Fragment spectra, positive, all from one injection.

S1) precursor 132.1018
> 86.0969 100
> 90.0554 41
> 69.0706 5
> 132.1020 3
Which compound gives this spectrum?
[M+H]+ of C6H13NO2; a weak lead is Leucine, CC(C)CC(N)C(=O)O or something close to it. Class: Carboxylic acids and derivatives. Estimated probability 0.55. tR 23 s.
Candidates for C6H13NO2 [M+H]+, with the chance of each: Leucine, CC(C)CC(N)C(=O)O (0.55) | Isoleucine, CCC(C)C(N)C(=O)O (0.06) | other (0.39)
Peak assignments: 132.1020: C6H14NO2+ (precursor) | 90.0554: C3H8NO2+ loss of C3H6 | 86.0969: C5H12N+ loss of CH2O2 | 69.0706: C5H9+ loss of CH5NO2

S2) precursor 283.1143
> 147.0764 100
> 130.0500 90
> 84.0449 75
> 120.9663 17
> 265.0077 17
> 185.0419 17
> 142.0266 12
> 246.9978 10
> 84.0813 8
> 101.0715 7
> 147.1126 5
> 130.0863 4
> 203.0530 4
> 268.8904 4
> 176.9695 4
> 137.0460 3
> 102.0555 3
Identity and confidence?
Tentative composition C12H20NaO6+. This spectrum alone may not be enough to confirm it. Much of the strong signal is not assigned to this ion. tR 24 s.

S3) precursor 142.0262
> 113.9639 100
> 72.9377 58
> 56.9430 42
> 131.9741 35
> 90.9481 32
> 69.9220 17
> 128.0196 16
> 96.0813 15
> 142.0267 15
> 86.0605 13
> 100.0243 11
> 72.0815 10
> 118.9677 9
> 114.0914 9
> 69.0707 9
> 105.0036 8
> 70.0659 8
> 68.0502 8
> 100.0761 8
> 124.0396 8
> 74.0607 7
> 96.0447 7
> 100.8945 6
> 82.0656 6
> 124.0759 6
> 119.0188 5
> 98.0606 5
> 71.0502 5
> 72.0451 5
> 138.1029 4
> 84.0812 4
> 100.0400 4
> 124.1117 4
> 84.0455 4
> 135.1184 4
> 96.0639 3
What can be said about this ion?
Likely inorganic or metal-containing ion. Estimated probability 0.80. tR 25 s.

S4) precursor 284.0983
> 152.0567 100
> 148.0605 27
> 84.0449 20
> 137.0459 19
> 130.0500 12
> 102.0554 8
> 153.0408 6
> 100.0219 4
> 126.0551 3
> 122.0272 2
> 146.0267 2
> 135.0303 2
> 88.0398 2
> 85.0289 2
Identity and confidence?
[M+H]+ of C10H13N5O5; best candidate, uncertain: Guanosine, Nc1nc2c(ncn2C2OC(CO)C(O)C2O)c(=O)[nH]1. Estimated probability 0.69. tR 25 s.
Candidates for C10H13N5O5 [M+H]+, with the chance of each: Guanosine, Nc1nc2c(ncn2C2OC(CO)C(O)C2O)c(=O)[nH]1 (0.69) | other (0.31)
Peak assignments: 153.0408: C5H5N4O2+ | 152.0567: C5H6N5O+ | 148.0605: C5H10NO4+ | 137.0459: C5H5N4O+ | 130.0500: C5H8NO3+ | 102.0554: C4H8NO2+ | 84.0449: C4H6NO+

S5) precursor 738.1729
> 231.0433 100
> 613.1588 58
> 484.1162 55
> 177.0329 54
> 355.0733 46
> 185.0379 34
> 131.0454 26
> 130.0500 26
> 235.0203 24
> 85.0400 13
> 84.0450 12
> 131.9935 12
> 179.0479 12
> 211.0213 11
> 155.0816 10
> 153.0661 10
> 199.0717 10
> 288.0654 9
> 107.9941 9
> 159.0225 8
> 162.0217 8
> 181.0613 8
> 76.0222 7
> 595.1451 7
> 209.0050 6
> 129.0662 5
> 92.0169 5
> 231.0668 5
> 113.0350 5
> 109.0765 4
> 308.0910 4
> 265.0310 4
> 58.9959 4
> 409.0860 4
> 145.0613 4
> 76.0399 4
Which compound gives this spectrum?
Fragments with one fitting formula: 130.0500 C5H8NO3+, 129.0662 C5H9N2O2+, 85.0400 C3H5N2O+, 84.0450 C4H6NO+. No formula scored well. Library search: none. tR 30 s.

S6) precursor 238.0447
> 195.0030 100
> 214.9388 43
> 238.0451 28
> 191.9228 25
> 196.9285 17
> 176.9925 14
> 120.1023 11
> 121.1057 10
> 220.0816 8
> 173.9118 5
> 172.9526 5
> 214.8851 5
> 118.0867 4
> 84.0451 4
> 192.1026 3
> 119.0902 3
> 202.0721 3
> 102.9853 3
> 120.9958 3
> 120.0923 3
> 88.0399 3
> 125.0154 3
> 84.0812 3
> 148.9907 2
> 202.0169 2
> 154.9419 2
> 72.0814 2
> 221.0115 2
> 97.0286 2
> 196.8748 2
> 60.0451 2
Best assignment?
Likely glycerol-3-phosphoethanolamine, NCCOP(=O)(O)OCC(O)CO (C5H14NO6P, [M+Na]+). This scan alone may not settle the call. Estimated probability 0.77. tR 30 s.
Candidates for C5H14NO6P [M+Na]+, with the chance of each: glycerol-3-phosphoethanolamine, NCCOP(=O)(O)OCC(O)CO (0.77) | other (0.23)
Peak assignments: 238.0451: C5H14NNaO6P+ (precursor) | 195.0030: C3H9NaO6P+ loss of C2H5N | 176.9925: C3H7NaO5P+ loss of C2H7NO | 120.1023: C5H14NO2+

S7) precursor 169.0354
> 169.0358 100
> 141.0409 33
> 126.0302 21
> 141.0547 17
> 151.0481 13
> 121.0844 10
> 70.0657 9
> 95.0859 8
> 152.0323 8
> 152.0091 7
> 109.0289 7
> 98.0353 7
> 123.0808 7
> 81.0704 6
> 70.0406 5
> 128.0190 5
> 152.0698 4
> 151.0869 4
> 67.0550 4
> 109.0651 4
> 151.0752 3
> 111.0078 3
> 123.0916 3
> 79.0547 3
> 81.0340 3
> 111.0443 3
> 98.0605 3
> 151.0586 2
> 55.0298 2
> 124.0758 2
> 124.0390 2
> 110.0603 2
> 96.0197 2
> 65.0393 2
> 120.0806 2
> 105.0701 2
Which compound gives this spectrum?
[M+H]+ of C5H4N4O3; best candidate, uncertain: Uric acid, O=c1[nH]c(=O)c2[nH]c(O)nc2[nH]1. tR 31 s.

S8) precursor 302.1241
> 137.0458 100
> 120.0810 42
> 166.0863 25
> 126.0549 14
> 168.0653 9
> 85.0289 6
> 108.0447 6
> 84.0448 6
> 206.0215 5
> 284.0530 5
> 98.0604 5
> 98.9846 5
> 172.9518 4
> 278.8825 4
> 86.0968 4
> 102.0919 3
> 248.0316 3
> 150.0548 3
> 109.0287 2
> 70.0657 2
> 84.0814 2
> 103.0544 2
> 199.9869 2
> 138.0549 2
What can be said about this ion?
Fragments with one fitting formula: 120.0810 C8H10N+, 108.0447 C6H6NO+, 85.0289 C4H5O2+, 84.0448 C4H6NO+. Candidate ion formulas, none certain: C14H24NO2S2+, score 0.21. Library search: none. tR 31 s.

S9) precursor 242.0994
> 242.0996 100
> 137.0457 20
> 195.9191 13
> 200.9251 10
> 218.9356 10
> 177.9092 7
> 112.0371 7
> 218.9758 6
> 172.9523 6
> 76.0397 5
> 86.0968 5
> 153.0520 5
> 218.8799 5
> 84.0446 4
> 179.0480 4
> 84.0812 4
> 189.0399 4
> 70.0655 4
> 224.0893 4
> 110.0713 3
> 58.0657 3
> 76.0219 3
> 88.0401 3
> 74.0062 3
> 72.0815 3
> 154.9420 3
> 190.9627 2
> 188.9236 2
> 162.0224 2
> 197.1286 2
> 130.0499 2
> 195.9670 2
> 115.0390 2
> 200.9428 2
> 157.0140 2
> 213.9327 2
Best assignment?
Likely pantothenic acid, CC(C)(CO)C(O)C(=O)NCCC(=O)O (C9H17NO5, [M+Na]+). tR 31 s.

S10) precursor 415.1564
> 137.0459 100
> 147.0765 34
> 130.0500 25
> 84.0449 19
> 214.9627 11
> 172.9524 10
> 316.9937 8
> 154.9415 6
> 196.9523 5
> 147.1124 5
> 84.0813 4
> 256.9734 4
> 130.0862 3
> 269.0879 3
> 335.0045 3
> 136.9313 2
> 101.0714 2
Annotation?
Fragments with one fitting formula: 147.0765 C5H11N2O3+, 130.0500 C5H8NO3+, 84.0449 C4H6NO+. No formula scored well. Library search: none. tR 33 s.

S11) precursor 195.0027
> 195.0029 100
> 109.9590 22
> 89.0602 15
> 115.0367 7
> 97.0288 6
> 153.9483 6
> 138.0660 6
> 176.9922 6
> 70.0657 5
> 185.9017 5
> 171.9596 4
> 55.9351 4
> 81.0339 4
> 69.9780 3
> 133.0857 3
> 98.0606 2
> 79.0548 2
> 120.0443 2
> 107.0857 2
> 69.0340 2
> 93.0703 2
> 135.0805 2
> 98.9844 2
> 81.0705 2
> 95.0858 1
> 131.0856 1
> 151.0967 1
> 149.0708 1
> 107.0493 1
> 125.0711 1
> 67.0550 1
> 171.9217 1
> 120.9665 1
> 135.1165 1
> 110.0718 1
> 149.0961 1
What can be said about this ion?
Mass differences fit H2O to 176.9922, HPO3 to 115.0367. No formula scored well. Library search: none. tR 34 s.

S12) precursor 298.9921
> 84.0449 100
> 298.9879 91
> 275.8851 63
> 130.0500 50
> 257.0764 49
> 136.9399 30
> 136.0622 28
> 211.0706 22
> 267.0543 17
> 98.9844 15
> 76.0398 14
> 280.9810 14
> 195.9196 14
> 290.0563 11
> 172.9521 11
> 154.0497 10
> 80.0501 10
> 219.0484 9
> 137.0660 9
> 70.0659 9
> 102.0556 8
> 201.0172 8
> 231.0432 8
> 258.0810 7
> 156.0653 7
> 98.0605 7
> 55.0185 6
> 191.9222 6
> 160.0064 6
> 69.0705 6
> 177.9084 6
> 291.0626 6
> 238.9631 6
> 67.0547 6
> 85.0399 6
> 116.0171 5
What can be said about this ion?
Mass differences fit C6H10O5 to 136.9399. Fragments with one fitting formula: 98.0605 C5H8NO+, 85.0399 C3H5N2O+, 84.0449 C4H6NO+, 80.0501 C5H6N+, 76.0398 C2H6NO2+, 70.0659 C4H8N+, 69.0705 C5H9+, 67.0547 C5H7+, 55.0185 C3H3O+. No formula scored well. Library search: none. tR 34 s.

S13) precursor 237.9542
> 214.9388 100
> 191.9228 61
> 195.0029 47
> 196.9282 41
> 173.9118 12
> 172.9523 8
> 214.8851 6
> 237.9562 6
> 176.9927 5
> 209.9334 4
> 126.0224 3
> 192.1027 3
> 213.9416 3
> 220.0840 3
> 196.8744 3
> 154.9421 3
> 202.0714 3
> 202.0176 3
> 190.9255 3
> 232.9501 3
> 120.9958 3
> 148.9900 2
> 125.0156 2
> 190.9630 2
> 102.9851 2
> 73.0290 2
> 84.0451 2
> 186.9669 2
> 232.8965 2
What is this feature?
Likely inorganic or metal-containing ion. Estimated probability 0.80. tR 36 s.

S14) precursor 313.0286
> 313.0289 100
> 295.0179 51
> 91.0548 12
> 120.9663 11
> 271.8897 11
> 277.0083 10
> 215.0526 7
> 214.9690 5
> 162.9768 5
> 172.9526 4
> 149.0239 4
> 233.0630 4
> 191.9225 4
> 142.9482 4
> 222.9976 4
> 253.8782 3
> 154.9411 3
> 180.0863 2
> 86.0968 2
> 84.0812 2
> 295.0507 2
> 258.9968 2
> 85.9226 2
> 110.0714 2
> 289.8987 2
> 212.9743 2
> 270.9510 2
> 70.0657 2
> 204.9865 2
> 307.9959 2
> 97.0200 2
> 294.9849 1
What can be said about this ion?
Likely formula C7H15O10P ([M+Na]+, ion C7H15NaO10P+). tR 38 s.

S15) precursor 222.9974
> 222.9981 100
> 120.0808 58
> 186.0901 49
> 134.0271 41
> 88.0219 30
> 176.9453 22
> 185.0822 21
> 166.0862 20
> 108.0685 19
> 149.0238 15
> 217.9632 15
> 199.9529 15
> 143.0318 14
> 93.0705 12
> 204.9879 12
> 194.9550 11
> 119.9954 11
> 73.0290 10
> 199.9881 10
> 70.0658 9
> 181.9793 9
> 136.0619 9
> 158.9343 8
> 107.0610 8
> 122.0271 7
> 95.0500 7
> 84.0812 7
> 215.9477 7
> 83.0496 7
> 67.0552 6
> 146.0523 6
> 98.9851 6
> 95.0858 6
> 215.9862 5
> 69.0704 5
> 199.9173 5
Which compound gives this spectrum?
Mass differences fit H2O to 204.9879, HPO3 to 143.0318. No formula scored well. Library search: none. tR 38 s.

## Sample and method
Source: Golden Syrian hamster
Acquired on: Q Exactive Plus
Treatment: no antibiotics
Material: liver
Method: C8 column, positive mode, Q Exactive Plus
Health: infected with Leishmania donovani
Title: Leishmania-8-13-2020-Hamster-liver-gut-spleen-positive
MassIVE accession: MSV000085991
